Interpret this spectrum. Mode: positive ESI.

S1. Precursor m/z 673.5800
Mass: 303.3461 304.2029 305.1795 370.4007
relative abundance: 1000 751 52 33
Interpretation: Tentative composition C45H76NaO2+. The selected precursor is its M+2 isotope peak. Retention 28.6 min.

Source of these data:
Organism: Homo sapiens
Mass spectrometer: LTQ Velos ETD
Preparation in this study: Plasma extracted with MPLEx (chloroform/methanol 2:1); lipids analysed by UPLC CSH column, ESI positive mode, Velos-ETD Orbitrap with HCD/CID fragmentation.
Material: blood plasma
Method: LC-MS/MS lipidomics, positive mode
Title: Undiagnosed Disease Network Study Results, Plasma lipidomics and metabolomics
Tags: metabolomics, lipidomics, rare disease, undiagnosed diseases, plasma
